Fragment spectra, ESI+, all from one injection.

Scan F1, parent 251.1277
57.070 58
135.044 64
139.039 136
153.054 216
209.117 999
Ion C14H19O4+, likely [M+H]+ of C14H18O4; structure open. Retention 1887 s.
Assigned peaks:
m/z 57.070 C4H9+
m/z 135.044 C8H7O2+
m/z 139.039 C7H7O3+
m/z 153.054 C8H9O3+ (loss of C6H10O)
m/z 209.117 C12H17O3+ (loss of C2H2O)

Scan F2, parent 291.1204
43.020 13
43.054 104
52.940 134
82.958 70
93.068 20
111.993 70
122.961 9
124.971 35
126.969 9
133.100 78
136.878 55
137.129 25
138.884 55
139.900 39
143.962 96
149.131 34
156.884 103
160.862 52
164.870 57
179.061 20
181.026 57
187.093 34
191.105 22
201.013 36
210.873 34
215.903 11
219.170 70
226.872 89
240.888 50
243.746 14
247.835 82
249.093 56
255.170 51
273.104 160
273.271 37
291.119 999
Ion formula probably C14H20NaO5+. Another ion of the same compound would help confirm this. Retention 1890 s.

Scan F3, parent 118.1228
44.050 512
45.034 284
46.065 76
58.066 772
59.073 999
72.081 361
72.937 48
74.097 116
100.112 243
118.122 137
Likely N,N-Diethylethanolamine, CCN(CC)CCO (C6H15NO, [M+H]+). Class: Organonitrogen compounds. Retention 1891 s.
Assigned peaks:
m/z 44.050 C2H6N+ (loss of C4H10O)
m/z 45.034 C2H5O+ (loss of C4H11N)
m/z 46.065 C2H8N+ (loss of C4H8O)
m/z 58.066 C3H8N+ (loss of C3H8O)
m/z 72.081 C4H10N+ (loss of C2H6O)
m/z 74.097 C4H12N+ (loss of C2H4O)
m/z 100.112 C6H14N+ (loss of H2O)
m/z 118.122 C6H16NO+ precursor
Ranked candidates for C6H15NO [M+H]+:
N,N-Diethylethanolamine, CCN(CC)CCO (0.80)
none of these (0.20)

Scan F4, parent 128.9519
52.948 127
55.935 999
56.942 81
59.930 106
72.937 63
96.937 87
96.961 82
Likely inorganic or metal-containing ion. Retention 1894 s.

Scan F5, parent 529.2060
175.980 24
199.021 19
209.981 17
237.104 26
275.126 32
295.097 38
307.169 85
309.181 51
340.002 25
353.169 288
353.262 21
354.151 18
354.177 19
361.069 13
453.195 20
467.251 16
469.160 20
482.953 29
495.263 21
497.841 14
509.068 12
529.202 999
Ion formula probably C26H34NaO10+. Retention 1902 s.
Assigned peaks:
m/z 199.021 C6H8NaO6+
m/z 295.097 C18H15O4+
m/z 309.181 C19H26NaO2+
m/z 353.169 C20H26NaO4+
m/z 529.202 C26H34NaO10+ precursor

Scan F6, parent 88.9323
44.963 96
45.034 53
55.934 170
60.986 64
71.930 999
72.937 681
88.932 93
Likely inorganic or metal-containing ion. Retention 1909 s.

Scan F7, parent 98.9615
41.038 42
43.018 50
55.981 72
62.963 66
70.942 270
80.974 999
Likely inorganic or metal-containing ion. Retention 1910 s.

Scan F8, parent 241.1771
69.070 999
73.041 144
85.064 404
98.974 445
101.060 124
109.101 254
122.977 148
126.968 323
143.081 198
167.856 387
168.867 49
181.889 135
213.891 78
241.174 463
No confident match or formula. Retention 1916 s.

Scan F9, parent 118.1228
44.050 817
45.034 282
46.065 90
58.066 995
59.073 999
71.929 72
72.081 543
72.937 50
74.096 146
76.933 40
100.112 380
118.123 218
Likely N,N-Diethylethanolamine, CCN(CC)CCO (C6H15NO, [M+H]+). Class: Organonitrogen compounds. Retention 1923 s.
Assigned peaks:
m/z 44.050 C2H6N+ (loss of C4H10O)
m/z 45.034 C2H5O+ (loss of C4H11N)
m/z 46.065 C2H8N+ (loss of C4H8O)
m/z 58.066 C3H8N+ (loss of C3H8O)
m/z 72.081 C4H10N+ (loss of C2H6O)
m/z 74.096 C4H12N+ (loss of C2H4O)
m/z 100.112 C6H14N+ (loss of H2O)
m/z 118.123 C6H16NO+ precursor
Ranked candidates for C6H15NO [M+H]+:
N,N-Diethylethanolamine, CCN(CC)CCO (0.80)
none of these (0.20)

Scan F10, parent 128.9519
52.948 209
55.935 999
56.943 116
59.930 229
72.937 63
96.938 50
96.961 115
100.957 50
Likely inorganic or metal-containing ion. Retention 1925 s.

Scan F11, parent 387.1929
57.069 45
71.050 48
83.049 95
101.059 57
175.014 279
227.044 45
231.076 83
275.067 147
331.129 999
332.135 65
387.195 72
Ion formula probably C21H27N2O5+. Retention 1927 s.
Assigned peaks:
m/z 57.069 C4H9+
m/z 71.050 C4H7O+
m/z 83.049 C5H7O+
m/z 101.059 C5H9O2+
m/z 227.044 C12H7N2O3+
m/z 231.076 C12H11N2O3+
m/z 275.067 C13H11N2O5+
m/z 331.129 C17H19N2O5+ (loss of C4H8)
m/z 387.195 C21H27N2O5+ precursor

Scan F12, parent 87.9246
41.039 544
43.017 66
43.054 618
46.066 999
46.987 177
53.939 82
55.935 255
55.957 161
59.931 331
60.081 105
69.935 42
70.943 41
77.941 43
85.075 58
Unassigned. Retention 1941 s.

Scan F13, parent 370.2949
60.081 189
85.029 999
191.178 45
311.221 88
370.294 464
Ion C21H40NO4+, likely [M]+ of C21H40NO4; structure open. Class: Fatty Acyls. Retention 1942 s.
Assigned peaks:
m/z 60.081 C3H10N+
m/z 85.029 C4H5O2+
m/z 191.178 C14H23+
m/z 311.221 C18H31O4+ (loss of C3H9N)
m/z 370.294 C21H40NO4+ precursor

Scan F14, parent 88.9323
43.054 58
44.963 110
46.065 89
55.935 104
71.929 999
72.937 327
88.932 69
Likely inorganic or metal-containing ion. Retention 1943 s.

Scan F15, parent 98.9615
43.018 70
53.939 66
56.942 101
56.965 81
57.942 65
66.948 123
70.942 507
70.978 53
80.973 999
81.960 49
Likely inorganic or metal-containing ion. Retention 1943 s.

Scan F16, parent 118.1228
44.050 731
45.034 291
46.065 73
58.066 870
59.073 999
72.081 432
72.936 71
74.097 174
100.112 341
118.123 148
Likely N,N-Diethylethanolamine, CCN(CC)CCO (C6H15NO, [M+H]+). Class: Organonitrogen compounds. Retention 1958 s.
Assigned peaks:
m/z 44.050 C2H6N+ (loss of C4H10O)
m/z 45.034 C2H5O+ (loss of C4H11N)
m/z 46.065 C2H8N+ (loss of C4H8O)
m/z 58.066 C3H8N+ (loss of C3H8O)
m/z 72.081 C4H10N+ (loss of C2H6O)
m/z 74.097 C4H12N+ (loss of C2H4O)
m/z 100.112 C6H14N+ (loss of H2O)
m/z 118.123 C6H16NO+ precursor
Ranked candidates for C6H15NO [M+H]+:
N,N-Diethylethanolamine, CCN(CC)CCO (0.80)
none of these (0.20)

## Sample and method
Species: Homo sapiens
Instrument: 6545 Q-TOF LC/MS
Title: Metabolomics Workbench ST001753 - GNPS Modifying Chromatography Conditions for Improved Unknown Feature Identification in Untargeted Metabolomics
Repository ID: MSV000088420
